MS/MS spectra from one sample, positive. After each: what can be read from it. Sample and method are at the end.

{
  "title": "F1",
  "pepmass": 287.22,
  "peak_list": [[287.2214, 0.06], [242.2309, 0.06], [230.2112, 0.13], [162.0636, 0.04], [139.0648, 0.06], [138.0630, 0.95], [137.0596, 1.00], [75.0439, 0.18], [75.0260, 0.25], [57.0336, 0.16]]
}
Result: By mass alone: 75.0439 C3H7O2+, 57.0336 C3H5O+. Retention time: 11.4 min.

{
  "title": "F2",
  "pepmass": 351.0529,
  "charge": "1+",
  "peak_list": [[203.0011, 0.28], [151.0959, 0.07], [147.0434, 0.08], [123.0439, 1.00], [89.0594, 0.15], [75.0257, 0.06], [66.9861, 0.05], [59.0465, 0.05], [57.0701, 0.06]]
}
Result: By mass alone: 89.0594 C4H9O2+, 57.0701 C4H9+. Often a marker: 89.0594 (polyethylene glycol unit); isomers are possible. Retention time: 11.6 min.

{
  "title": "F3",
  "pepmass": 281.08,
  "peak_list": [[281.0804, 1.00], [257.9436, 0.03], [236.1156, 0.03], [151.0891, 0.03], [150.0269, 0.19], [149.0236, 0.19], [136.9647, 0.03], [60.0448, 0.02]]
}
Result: By mass alone: 60.0448 C2H6NO+. Retention time: 13.1 min.

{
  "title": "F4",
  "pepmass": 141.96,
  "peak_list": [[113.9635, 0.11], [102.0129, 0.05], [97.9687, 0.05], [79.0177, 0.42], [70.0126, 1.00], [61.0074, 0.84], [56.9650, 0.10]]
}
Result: Reads as inorganic or metal-containing ion. This scan alone may not settle the call. (p = 0.57). Retention time: 14.8 min.

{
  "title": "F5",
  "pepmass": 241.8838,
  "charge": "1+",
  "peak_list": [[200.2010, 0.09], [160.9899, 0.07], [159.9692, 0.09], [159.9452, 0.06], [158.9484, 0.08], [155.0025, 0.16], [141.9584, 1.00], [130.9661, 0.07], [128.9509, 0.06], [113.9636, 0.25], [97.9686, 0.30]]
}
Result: Reads as inorganic or metal-containing ion. (p = 0.80). Retention time: 15.0 min.

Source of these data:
Listed for the study as a whole: Bacteria, Fungi
MS platform: Q Exactive Plus
Study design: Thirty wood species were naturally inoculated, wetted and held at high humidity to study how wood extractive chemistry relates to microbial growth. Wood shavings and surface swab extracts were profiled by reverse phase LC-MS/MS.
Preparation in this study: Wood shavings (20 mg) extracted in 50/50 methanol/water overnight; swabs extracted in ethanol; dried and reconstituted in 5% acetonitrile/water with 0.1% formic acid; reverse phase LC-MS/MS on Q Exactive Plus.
Extract: ethanol swab extract
Method: reverse phase LC-MS/MS, Q Exactive Plus
Material: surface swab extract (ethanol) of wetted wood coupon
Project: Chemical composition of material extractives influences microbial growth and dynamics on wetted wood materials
Keywords: metabolomics, built environment, wood
